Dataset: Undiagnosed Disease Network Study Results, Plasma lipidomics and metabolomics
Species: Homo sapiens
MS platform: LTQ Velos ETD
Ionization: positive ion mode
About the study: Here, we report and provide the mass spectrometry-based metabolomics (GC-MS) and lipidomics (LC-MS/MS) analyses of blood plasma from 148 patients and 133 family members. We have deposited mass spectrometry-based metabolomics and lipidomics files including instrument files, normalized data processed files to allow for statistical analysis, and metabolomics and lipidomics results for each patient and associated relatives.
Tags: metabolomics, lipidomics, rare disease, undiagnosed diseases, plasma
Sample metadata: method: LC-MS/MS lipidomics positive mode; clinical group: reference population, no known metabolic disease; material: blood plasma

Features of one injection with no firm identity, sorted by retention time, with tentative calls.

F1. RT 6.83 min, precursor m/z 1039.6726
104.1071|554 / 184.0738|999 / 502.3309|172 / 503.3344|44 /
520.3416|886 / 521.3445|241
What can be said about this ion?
Tentative composition C52H101N2O14P2+. Likely class: Glycerophospholipids.
Fragment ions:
- 104.1071: C5H14NO+
- 184.0738: C5H15NO4P+

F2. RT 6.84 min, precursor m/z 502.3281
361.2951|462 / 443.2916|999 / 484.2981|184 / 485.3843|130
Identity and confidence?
Tentative composition C28H44N3O5+.
Fragment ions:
- 443.2916: C26H39N2O4+ (C2H5NO lost)

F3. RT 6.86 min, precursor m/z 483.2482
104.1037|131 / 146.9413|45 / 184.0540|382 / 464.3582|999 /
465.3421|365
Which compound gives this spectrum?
Tentative composition C23H41NaO7P+. Another ion of the same compound would help confirm this. Much of the strong signal is not assigned to this ion.

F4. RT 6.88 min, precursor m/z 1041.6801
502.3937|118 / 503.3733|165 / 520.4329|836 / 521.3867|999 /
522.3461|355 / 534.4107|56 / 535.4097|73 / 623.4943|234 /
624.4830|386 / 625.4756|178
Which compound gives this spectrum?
Tentative composition C52H101N2O14P2+. What was isolated is the M+2 isotope of that ion.

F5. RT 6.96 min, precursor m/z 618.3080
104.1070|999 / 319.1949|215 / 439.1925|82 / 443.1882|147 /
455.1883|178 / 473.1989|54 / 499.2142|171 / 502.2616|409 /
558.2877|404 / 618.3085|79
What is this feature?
Losses from the precursor: C2H4O2 to 558.2877. Small ions: 104.1070 C5H14NO+. Commonly read as 104.1070 (choline), though other structures fit.

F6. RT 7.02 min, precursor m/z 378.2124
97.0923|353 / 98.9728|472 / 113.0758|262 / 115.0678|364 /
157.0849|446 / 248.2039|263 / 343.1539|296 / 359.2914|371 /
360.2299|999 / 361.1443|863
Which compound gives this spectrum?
Tentative composition C17H32NO8+. This scan alone may not settle the call. Much of the strong signal is not assigned to this ion.

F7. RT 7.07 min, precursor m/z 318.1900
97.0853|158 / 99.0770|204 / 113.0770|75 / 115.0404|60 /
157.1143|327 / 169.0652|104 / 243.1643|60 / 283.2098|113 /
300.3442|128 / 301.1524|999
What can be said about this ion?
Ion formula C15H28NO6+; adduct and structure open. This scan alone may not settle the call.

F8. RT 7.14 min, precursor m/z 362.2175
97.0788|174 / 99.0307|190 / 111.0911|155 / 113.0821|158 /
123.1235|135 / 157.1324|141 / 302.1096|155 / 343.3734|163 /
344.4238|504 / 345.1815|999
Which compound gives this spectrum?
Ion formula C17H32NO7+; adduct and structure open. This scan alone may not settle the call.

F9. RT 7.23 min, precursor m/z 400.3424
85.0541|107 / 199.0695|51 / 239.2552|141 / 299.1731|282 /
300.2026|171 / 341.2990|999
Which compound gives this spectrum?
Tentative composition C23H46NO4+. Much of the strong signal is not assigned to this ion.

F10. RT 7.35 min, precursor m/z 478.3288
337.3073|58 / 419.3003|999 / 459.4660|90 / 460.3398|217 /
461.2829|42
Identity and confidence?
Ion formula C24H49NO6P+; adduct and structure open. This scan alone may not settle the call.

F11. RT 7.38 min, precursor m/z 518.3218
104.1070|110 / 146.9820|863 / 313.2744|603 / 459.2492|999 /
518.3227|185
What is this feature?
A weak lead: LPC 16:0, C24H50NO7P, [M+Na]+.
Fragment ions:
- 104.1070: C5H14NO+
- 146.9820: C2H5NaO4P+
- 313.2744: C19H37O3+
- 459.2492: C21H41NaO7P+ (C3H9N lost)
- 518.3227: precursor

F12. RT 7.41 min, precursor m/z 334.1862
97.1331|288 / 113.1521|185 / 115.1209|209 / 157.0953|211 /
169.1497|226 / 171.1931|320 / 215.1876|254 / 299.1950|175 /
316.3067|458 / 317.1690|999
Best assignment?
Ion formula C15H28NO7+; adduct and structure open. This scan alone may not settle the call. Much of the strong signal is not assigned to this ion.

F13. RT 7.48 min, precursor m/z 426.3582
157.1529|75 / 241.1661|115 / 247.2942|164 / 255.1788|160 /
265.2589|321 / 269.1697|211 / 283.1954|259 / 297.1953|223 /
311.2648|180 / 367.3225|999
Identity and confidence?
Tentative composition C25H48NO4+.

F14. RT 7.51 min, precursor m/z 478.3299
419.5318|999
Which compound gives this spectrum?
Ion formula C24H49NO6P+; adduct and structure open. This scan alone may not settle the call. Much of the strong signal is not assigned to this ion.

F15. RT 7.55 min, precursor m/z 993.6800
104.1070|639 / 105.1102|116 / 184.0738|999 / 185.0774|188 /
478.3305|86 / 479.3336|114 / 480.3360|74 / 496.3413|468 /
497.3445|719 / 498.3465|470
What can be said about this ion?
Tentative composition C48H101N2O14P2+. What was isolated is the M+2 isotope of that ion.

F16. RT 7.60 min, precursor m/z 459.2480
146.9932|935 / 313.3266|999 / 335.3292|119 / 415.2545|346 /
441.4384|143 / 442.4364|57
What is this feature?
Tentative composition C21H41NaO7P+. This scan alone may not settle the call.

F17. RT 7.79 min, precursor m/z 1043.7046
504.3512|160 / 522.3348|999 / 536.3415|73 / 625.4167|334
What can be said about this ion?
Tentative composition C52H105N2O14P2+. This scan alone may not settle the call. Much of the strong signal is not assigned to this ion.

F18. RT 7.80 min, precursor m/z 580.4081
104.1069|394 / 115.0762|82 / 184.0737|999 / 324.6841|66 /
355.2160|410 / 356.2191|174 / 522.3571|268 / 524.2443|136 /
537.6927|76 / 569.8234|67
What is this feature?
Tentative composition C28H59N3O7P+. This scan alone may not settle the call.
Fragment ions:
- 104.1069: C5H14NO+
- 115.0762: C6H11O2+
- 184.0737: C5H15NO4P+
- 522.3571: C26H53NO7P+ (C2H6N2 lost)

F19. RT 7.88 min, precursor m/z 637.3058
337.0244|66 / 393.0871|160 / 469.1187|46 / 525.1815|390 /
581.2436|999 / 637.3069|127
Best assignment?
Tentative composition C33H51O8P2+. Another ion of the same compound would help confirm this.
Fragment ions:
- 337.0244: C11H15O8P2+
- 393.0871: C15H23O8P2+
- 469.1187: C21H27O8P2+
- 525.1815: C25H35O8P2+
- 581.2436: C29H43O8P2+ (C4H8 lost)
- 637.3069: precursor

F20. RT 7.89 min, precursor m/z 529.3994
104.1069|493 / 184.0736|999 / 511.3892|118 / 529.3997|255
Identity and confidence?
Tentative formulas, best first: C32H53N2O4+ (89% of fragment height); C25H58N2O7P+ (100% of fragment height). If right, neutral C32H52N2O4, [M+H]+. If C32H53N2O4+: fragment formulas: 511.3892 C32H51N2O3+, 104.1069 C5H14NO+. Losses from the precursor: H2O to 511.3892.

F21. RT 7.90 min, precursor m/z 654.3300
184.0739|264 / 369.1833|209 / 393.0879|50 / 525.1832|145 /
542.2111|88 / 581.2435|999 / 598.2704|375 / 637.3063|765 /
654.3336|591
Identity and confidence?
Tentative composition C33H54NO8P2+. This scan alone may not settle the call.
Fragment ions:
- 184.0739: C5H15NO4P+
- 369.1833: C19H30O5P+
- 393.0879: C15H23O8P2+
- 525.1832: C25H35O8P2+
- 581.2435: C29H43O8P2+ (C4H11N lost)
- 598.2704: C29H46NO8P2+ (C4H8 lost)
- 637.3063: C33H51O8P2+ (NH3 lost)
- 654.3336: precursor

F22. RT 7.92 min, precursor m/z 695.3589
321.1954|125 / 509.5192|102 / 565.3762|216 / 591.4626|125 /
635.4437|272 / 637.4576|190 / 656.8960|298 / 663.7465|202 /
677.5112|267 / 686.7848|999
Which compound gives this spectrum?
Tentative composition C35H57N2O8P2+. Another ion of the same compound would help confirm this. Much of the strong signal is not assigned to this ion.

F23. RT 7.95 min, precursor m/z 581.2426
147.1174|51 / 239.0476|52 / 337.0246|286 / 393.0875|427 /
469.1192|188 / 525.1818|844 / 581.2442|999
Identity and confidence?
Tentative formulas, best first: C29H43O8P2+ (100% of fragment height). Losses from the precursor: C4H8 to 525.1818. Small ions: 147.1174 C11H15+.

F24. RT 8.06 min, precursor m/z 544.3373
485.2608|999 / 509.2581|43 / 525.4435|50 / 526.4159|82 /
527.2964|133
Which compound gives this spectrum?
Ion formula C26H52NNaO7P+; adduct and structure open. This scan alone may not settle the call.

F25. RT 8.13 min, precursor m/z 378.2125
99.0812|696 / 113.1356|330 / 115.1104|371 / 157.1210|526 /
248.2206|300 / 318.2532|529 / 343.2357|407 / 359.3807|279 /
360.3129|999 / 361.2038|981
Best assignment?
Small ions: 99.0812 C6H11O+.

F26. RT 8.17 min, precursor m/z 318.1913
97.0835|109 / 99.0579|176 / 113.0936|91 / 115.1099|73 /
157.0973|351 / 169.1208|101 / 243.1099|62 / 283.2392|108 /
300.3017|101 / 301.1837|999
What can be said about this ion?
Ion formula C15H28NO6+; adduct and structure open. This scan alone may not settle the call. Much of the strong signal is not assigned to this ion.

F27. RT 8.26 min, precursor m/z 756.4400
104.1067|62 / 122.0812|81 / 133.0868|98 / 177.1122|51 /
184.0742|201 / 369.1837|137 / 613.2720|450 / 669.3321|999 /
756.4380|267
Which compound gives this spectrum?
Small ions: 133.0868 C6H13O3+, 122.0812 C4H12NO3+, 104.1067 C5H14NO+.

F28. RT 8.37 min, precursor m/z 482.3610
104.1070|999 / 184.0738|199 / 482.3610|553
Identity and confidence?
Probably LPC O-16:0, C24H52NO6P, as [M+H]+.
Fragment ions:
- 104.1070: C5H14NO+
- 184.0738: C5H15NO4P+
- 482.3610: precursor

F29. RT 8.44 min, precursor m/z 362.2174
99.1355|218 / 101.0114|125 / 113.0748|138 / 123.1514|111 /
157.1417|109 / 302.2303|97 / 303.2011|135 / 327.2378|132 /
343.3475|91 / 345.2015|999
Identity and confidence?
Ion formula C17H32NO7+; adduct and structure open. This scan alone may not settle the call. Much of the strong signal is not assigned to this ion.

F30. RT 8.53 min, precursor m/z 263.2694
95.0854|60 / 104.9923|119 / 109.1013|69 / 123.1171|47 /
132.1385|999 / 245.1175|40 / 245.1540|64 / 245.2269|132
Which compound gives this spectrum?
Tentative composition C14H35N2O2+.
Fragment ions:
- 95.0854: C7H11+
- 109.1013: C8H13+
- 123.1171: C9H15+
- 132.1385: C7H18NO+
